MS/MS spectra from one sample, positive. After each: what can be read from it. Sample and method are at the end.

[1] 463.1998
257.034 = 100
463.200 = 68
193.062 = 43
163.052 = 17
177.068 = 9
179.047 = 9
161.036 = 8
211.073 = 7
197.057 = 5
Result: Ranked ion formulas (unconfirmed): C21H37O7P2+ (100% of fragment height). Retention 7.9 min.

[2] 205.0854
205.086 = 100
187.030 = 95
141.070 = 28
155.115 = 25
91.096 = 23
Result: Tentative composition C12H13O3+. This scan alone may not settle the call. Retention 7.5 min.

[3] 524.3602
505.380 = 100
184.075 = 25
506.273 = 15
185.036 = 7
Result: Tentative composition C26H53NO7P+. What was isolated is the M+2 isotope of that ion. Retention 7.6 min.

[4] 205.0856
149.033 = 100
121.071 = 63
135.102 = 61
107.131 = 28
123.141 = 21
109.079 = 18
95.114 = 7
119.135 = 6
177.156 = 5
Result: Composition C12H13O3+; not identified further. This scan alone may not settle the call. Much of the strong signal is not assigned to this ion. Retention 8.2 min.

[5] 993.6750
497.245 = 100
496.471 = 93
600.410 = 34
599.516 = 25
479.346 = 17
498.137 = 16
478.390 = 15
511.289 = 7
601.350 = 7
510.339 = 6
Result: Tentative composition C48H101N2O14P2+. What was isolated is the M+2 isotope of that ion. (p = 0.62). Retention 7.5 min.

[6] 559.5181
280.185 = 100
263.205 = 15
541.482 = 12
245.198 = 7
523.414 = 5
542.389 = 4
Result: Tentative composition C36H67N2O2+. This scan alone may not settle the call. Retention 8.5 min.

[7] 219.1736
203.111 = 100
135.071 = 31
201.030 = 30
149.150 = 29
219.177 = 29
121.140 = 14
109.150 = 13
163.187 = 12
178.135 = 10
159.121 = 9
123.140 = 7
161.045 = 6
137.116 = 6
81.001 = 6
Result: Tentative composition C15H23O+. This scan alone may not settle the call. Much of the strong signal is not assigned to this ion. Retention 9.2 min.

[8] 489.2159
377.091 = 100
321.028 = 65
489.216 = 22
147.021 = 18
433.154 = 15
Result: Precursor loses C4H8 to 433.154. Ranked ion formulas (unconfirmed): C23H39O7P2+ (100% of fragment height). Retention 7.4 min.

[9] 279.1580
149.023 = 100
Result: C16H23O4+; most likely C16H22O4 as [M+H]+. No structure assigned. Likely class: Benzene and substituted derivatives. (p = 0.77). Retention 9.2 min.
Assigned peaks: m/z 149.023 C8H5O3+
Candidates for C16H22O4 [M+H]+, with the chance of each: Dibutyl phthalate, CCCCOC(=O)c1ccccc1C(=O)OCCCC, p=0.27; Diisobutyl phthalate, CC(C)COC(=O)c1ccccc1C(=O)OCC(C)C, p=0.07; Octyl hydrogen phthalate, CCCCCCCCOC(=O)c1ccccc1C(=O)O, p=0.06; other, p=0.60

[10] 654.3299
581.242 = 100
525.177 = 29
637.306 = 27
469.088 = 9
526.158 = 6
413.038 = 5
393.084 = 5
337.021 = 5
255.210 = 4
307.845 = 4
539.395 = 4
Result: Tentative composition C33H54NO8P2+. (p = 0.58). Retention 7.9 min.
Assigned peaks: m/z 255.210 C19H27+; m/z 581.242 C29H43O8P2+; m/z 637.306 C33H51O8P2+
Candidates for C33H50O8P2 [M+NH4]+, with the chance of each: CC(C)(C)c1ccc(OP2(=O)OCC3(CO2)COP(=O)(Oc2ccc(C(C)(C)C)cc2C(C)(C)C)OC3)c(C(C)(C)C)c1, p=0.33; other, p=0.67

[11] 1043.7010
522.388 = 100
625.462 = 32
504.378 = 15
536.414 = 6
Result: Composition C52H105N2O14P2+; not identified further. This scan alone may not settle the call. Much of the strong signal is not assigned to this ion. Retention 7.7 min.

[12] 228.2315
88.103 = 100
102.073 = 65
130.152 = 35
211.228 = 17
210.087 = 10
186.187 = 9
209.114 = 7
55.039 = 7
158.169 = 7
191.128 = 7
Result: Tentative composition C14H30NO+. This scan alone may not settle the call. Retention 7.5 min.

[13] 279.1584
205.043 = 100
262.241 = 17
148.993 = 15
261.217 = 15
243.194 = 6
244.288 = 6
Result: Tentative composition C16H23O4+. This scan alone may not settle the call. Much of the strong signal is not assigned to this ion. Retention 8.0 min.

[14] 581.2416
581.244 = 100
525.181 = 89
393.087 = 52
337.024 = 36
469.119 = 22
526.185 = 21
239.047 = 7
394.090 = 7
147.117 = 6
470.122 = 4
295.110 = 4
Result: Precursor loses C4H8 to 525.181. By mass alone: 147.117 C11H15+. Retention 7.8 min.

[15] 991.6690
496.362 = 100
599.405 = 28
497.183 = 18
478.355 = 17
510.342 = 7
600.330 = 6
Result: Composition C48H101N2O14P2+; not identified further. This scan alone may not settle the call. (p = 0.95). Retention 7.4 min.
Assigned peaks: m/z 496.362 C28H50NO6+

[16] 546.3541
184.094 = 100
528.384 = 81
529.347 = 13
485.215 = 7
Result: Tentative composition C28H53NO7P+. This scan alone may not settle the call. Retention 7.0 min.

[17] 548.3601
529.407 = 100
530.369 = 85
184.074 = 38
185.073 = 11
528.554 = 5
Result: Composition C28H53NO7P+; not identified further. What was isolated is the M+2 isotope of that ion. Retention 7.2 min.

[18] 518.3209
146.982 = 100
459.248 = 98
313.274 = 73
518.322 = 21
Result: Tentatively the lipid LPC 16:0 (C24H50NO7P, [M+Na]+). (p = 0.64). Retention 7.1 min.
Assigned peaks: m/z 146.982 C2H5NaO4P+; m/z 313.274 C19H37O3+; m/z 459.248 C21H41NaO7P+; m/z 518.322 precursor

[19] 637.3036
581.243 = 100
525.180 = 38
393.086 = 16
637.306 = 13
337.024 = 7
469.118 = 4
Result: Precursor loses C4H8 to 581.243. Ranked ion formulas (unconfirmed): C29H49O15+ (93% of fragment height); C33H51O8P2+ (100% of fragment height). The first would be C29H48O15 as [M+H]+. If C29H49O15+: peaks explained: 581.243 C25H41O15+, 525.180 C21H33O15+, 469.118 C17H25O15+, 393.086 C11H21O15+, 337.024 C7H13O15+. Retention 7.9 min.

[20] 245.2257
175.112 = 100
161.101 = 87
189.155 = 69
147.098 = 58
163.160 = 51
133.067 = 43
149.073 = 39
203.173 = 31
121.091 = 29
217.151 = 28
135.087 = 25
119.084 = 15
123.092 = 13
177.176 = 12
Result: Tentative composition C18H29+. Another ion of the same compound would help confirm this. Much of the strong signal is not assigned to this ion. Retention 8.3 min.

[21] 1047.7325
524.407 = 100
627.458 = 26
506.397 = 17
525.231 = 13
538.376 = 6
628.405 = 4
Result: Composition C52H109N2O14P2+; not identified further. This scan alone may not settle the call. Much of the strong signal is not assigned to this ion. Retention 9.0 min.

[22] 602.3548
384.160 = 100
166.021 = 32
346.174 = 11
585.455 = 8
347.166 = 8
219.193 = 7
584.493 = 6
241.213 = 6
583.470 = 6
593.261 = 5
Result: Composition C34H49N3NaO5+; not identified further. This scan alone may not settle the call. Retention 9.2 min.

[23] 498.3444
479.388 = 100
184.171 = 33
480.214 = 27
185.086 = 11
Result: Tentative composition C24H51NO7P+. What was isolated is the M+2 isotope of that ion. Retention 7.4 min.

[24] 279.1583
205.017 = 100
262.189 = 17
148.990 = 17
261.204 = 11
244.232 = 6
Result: Composition C16H23O4+; not identified further. This scan alone may not settle the call. Much of the strong signal is not assigned to this ion. Retention 7.7 min.

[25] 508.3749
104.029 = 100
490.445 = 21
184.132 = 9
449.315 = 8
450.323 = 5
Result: Tentative composition C26H55NO6P+. Much of the strong signal is not assigned to this ion. Retention 8.4 min.

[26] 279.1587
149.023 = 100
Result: C16H23O4+; most likely C16H22O4 as [M+H]+. No structure assigned. Likely class: Benzene and substituted derivatives. This scan alone may not settle the call. (p = 0.81). Retention 8.8 min.
Assigned peaks: m/z 149.023 C8H5O3+
Candidates for C16H22O4 [M+H]+, with the chance of each: Diisobutyl phthalate, CC(C)COC(=O)c1ccccc1C(=O)OCC(C)C, p=0.25; Dibutyl phthalate, CCCCOC(=O)c1ccccc1C(=O)OCCCC, p=0.06; Octyl hydrogen phthalate, CCCCCCCCOC(=O)c1ccccc1C(=O)O, p=0.04; other, p=0.65

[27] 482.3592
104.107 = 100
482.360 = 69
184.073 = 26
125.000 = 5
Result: Probably LPC O-16:0, C24H52NO6P, as [M+H]+. (p = 0.84). Retention 8.1 min.
Assigned peaks: m/z 104.107 C5H14NO+; m/z 125.000 C2H6O4P+; m/z 184.073 C5H15NO4P+; m/z 482.360 precursor

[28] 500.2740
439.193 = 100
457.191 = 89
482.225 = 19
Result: Composition C23H44NNaO7P+; not identified further. This scan alone may not settle the call. Much of the strong signal is not assigned to this ion. Retention 7.0 min.

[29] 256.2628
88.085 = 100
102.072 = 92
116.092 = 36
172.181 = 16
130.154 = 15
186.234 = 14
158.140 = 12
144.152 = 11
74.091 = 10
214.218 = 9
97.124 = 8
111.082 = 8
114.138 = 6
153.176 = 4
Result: Tentative composition C16H34NO+. This scan alone may not settle the call. Retention 9.0 min.

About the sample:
Sample origin: Homo sapiens
Study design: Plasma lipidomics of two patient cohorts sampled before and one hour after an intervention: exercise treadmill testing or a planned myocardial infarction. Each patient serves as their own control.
Extract: modified Folch chloroform/methanol
Material: plasma
Method: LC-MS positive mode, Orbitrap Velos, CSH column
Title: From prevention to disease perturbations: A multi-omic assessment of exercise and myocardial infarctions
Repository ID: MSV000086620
